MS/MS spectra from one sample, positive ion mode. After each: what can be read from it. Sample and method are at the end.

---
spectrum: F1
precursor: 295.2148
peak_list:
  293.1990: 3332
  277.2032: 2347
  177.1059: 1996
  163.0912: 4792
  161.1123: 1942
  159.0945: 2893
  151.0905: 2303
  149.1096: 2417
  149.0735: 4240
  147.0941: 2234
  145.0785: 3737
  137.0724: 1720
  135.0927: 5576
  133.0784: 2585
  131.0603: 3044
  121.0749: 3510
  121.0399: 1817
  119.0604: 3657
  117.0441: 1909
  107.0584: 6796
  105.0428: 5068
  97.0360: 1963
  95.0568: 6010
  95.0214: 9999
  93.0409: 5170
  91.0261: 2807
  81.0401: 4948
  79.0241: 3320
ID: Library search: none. Formula: undetermined. Precursor loses H2O to 277.2032. Small ions: 131.0603 C8H7N2+, 119.0604 C7H7N2+, 117.0441 C7H5N2+. Observed at 4.1 min.

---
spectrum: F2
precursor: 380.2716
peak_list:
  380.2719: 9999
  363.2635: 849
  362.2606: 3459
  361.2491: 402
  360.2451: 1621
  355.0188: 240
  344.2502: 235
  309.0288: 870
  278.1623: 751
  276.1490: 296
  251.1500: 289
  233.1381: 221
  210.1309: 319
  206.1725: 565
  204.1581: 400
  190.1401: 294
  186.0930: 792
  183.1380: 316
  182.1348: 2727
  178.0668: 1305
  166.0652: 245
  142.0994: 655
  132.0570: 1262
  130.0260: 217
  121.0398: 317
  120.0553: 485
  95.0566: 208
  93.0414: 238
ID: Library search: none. Formula: undetermined. Precursor loses H2O to 362.2606. Small ions: 120.0553 C6H6N3+. Observed at 3.5 min.

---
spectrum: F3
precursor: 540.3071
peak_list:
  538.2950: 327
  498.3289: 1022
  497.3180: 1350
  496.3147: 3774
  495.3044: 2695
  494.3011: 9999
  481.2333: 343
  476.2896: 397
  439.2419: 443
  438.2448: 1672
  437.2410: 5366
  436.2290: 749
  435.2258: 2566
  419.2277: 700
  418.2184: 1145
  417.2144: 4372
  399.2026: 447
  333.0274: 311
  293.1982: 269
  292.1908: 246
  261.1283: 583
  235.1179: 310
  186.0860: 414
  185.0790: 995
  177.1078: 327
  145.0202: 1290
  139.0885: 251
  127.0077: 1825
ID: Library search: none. Formula: undetermined. Precursor loses CO2 to 496.3147, CH2O2 to 494.3011. Observed at 3.5 min.

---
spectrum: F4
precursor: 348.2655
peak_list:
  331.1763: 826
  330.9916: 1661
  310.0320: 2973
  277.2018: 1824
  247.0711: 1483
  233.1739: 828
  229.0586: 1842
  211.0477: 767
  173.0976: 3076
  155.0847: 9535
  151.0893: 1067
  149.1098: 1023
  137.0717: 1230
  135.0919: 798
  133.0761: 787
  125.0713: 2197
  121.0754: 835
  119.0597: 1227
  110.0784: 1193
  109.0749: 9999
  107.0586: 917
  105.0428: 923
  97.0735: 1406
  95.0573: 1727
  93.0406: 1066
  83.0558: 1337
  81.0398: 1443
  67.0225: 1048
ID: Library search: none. Formula: undetermined. Small ions: 155.0847 C12H11+, 135.0919 C8H11N2+, 133.0761 C8H9N2+, 125.0713 C6H9N2O+, 121.0754 C7H9N2+, 119.0597 C7H7N2+. Observed at 3.9 min.

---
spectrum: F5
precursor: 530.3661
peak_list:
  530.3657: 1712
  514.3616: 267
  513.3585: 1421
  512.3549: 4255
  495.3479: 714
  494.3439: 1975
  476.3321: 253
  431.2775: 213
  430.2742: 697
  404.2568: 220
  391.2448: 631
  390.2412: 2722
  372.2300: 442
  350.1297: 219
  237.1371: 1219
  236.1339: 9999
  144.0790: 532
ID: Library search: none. Formula: undetermined. Precursor loses H2O to 512.3549, 2 H2O to 494.3439. Observed at 4.0 min.

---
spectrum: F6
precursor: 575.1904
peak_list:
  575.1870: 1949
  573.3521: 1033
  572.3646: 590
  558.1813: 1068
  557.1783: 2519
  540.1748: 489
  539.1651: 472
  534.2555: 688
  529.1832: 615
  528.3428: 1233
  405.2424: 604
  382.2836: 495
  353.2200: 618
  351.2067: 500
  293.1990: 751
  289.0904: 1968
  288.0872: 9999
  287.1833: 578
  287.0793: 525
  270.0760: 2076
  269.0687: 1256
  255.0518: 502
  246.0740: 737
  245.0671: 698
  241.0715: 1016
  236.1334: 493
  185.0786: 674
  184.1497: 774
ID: C28H35N2O7S2+; most likely C28H34N2O7S2 as [M+H]+. No structure assigned. Class: Naphthalenes. Observed at 4.0 min.
Chance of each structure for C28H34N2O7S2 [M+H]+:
CS(=O)(=O)c1cccc(OCC(O)CNC2COC3(CCN(S(=O)(=O)c4ccc5ccccc5c4)CC3)C2)c1 (0.38)
CS(=O)(=O)c1ccc(OCC(O)CNC2COC3(CCN(S(=O)(=O)c4ccc5ccccc5c4)CC3)C2)cc1 (0.14)
none of these (0.48)
Assigned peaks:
245.0671 C11H17O2S2+
255.0518 C12H15O2S2+
269.0687 C9H17O7S+
270.0760 C15H12NO4+
287.1833 C19H27S+
351.2067 C22H27N2O2+
405.2424 C27H33O3+
529.1832 C27H33N2O5S2+ loss of CH2O2
539.1651 C28H31N2O5S2+ loss of 2 H2O
557.1783 C28H33N2O6S2+ loss of H2O
575.1870 precursor

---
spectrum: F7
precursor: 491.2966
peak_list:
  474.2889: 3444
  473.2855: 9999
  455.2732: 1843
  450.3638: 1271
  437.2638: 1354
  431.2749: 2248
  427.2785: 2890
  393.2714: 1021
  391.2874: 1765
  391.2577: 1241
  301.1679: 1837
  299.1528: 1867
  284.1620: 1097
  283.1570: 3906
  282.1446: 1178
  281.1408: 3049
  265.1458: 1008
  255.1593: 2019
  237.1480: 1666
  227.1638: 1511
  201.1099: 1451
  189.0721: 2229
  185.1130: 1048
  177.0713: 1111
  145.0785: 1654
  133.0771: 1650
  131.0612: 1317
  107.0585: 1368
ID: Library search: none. Formula: undetermined. Precursor loses H2O to 473.2855, 2 H2O to 455.2732, C2H4O2 to 431.2749, CH2O2 + H2O to 427.2785. Observed at 3.7 min.

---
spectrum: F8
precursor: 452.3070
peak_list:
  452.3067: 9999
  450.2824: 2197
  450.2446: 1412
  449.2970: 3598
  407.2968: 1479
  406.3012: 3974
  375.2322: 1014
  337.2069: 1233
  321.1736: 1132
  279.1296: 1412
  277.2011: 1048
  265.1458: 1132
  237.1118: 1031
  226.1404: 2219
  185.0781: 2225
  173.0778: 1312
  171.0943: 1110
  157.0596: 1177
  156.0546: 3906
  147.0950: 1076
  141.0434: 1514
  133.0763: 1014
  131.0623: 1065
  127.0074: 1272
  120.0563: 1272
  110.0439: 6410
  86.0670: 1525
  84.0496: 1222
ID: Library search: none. Formula: undetermined. Precursor loses CH2O2 to 406.3012. Small ions: 133.0763 C8H9N2+. Observed at 3.8 min.

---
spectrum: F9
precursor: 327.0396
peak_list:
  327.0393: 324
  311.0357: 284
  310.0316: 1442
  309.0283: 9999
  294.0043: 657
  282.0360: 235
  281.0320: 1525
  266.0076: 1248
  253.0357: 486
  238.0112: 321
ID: Ion formula probably C14H7F4N2O3+. Observed at 3.5 min.
Assigned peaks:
281.0320 C13H5F4N2O+ loss of CH2O2
309.0283 C14H5F4N2O2+ loss of H2O
327.0393 precursor

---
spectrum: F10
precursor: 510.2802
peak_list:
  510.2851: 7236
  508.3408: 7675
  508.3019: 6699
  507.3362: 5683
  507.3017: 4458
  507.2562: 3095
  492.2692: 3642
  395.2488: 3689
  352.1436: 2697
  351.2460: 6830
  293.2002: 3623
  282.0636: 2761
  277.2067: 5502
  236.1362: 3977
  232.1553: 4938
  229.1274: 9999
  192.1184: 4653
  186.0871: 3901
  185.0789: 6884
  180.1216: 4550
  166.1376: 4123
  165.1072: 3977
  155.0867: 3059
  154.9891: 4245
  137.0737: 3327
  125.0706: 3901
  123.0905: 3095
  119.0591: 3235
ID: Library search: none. Formula: undetermined. Precursor loses H2O to 492.2692. Observed at 3.9 min.

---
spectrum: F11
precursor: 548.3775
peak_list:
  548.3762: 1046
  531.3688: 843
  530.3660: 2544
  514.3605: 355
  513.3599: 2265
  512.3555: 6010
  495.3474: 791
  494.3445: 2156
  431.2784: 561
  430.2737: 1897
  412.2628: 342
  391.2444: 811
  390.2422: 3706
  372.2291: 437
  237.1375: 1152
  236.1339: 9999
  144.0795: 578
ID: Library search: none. Formula: undetermined. Precursor loses H2O to 530.3660, 2 H2O to 512.3555, 3 H2O to 494.3445. Observed at 3.5 min.

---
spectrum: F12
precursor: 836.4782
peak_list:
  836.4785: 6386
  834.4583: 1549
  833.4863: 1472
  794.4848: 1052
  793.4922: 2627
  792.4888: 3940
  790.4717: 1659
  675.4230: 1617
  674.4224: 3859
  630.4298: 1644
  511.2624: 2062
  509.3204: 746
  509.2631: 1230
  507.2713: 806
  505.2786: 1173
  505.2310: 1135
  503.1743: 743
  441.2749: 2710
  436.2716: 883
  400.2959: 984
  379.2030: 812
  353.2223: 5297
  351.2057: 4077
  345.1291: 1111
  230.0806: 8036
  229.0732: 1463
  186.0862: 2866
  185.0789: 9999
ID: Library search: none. Formula: undetermined. Precursor loses CO2 to 792.4888, CH2O2 to 790.4717, C6H10O5 to 674.4224. Observed at 4.1 min.

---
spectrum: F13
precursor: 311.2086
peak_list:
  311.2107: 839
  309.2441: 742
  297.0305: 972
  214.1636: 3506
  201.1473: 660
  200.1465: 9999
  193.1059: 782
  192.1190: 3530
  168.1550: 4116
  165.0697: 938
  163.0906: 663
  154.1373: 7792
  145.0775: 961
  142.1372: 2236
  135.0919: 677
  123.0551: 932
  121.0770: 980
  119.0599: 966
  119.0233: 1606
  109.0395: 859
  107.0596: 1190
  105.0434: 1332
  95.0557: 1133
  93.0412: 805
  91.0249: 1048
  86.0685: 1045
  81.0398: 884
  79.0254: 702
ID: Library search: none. Formula: undetermined. Small ions: 135.0919 C8H11N2+, 119.0599 C7H7N2+, 109.0395 C5H5N2O+, 107.0596 C6H7N2+. Observed at 3.9 min.

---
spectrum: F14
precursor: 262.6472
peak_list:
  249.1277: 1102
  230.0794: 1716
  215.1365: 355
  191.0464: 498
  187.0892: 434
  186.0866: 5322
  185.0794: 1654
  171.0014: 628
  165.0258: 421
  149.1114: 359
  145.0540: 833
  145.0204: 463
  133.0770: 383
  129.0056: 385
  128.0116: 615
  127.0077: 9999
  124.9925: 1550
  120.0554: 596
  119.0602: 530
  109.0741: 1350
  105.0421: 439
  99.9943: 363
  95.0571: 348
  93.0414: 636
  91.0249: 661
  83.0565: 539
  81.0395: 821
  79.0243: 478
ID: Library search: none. Formula: undetermined. Observed at 3.3 min.

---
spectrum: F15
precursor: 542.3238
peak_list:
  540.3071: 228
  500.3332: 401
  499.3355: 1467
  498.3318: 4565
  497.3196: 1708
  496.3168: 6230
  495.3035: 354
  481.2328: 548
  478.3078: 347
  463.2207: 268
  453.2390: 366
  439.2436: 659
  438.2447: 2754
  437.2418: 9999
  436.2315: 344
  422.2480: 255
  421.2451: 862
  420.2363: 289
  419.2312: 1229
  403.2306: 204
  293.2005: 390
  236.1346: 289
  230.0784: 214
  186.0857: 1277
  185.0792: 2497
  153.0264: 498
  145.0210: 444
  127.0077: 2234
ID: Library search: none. Formula: undetermined. Precursor loses CO2 to 498.3318, CH2O2 to 496.3168. Observed at 3.4 min.

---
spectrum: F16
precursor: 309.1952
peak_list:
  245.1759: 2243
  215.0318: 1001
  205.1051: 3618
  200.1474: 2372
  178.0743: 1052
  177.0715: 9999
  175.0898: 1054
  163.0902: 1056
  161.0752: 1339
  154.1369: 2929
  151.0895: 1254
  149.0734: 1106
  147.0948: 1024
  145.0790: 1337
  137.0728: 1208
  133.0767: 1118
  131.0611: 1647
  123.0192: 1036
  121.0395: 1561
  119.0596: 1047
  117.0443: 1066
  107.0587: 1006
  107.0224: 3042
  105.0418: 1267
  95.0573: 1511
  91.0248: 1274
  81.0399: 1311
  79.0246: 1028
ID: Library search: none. Formula: undetermined. Small ions: 119.0596 C7H7N2+, 117.0443 C7H5N2+. Observed at 3.9 min.

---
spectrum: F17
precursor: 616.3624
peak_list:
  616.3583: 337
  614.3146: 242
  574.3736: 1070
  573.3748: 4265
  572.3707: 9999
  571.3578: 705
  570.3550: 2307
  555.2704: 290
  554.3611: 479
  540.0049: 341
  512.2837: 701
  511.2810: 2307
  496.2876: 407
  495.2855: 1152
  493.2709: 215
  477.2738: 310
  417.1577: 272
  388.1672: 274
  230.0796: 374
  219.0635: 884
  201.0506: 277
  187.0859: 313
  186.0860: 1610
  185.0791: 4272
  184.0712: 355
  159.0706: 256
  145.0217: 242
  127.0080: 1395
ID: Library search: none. Formula: undetermined. Precursor loses CO2 to 572.3707, CH2O2 to 570.3550. Observed at 3.3 min.

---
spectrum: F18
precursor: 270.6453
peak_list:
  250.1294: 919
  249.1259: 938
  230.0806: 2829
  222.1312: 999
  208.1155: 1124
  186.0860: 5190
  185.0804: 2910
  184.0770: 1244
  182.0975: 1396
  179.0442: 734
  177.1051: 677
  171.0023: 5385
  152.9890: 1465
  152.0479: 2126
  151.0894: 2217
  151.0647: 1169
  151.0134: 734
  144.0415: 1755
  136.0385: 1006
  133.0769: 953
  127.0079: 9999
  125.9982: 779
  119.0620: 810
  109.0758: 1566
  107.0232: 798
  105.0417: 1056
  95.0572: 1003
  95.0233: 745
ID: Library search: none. Formula: undetermined. Observed at 3.5 min.

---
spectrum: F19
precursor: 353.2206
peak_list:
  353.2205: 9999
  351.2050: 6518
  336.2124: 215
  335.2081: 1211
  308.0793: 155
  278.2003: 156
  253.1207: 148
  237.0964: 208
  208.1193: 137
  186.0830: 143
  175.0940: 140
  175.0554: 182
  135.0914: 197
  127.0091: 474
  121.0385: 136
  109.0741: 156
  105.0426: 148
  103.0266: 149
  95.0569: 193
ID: Ion formula probably C20H30N2NaO2+. A better scan would help confirm this. Observed at 4.1 min.

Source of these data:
Source: Cortinarius croceus
Instrument: impact HD
Study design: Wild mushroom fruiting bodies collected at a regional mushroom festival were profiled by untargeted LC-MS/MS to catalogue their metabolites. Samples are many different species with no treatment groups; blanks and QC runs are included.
Run details: extract: methanol; setting: wild collected, mushroom festival, rural; material: mushroom fruiting body tissue
Title: Mount Pisgah Mushrooms 2019 Samples
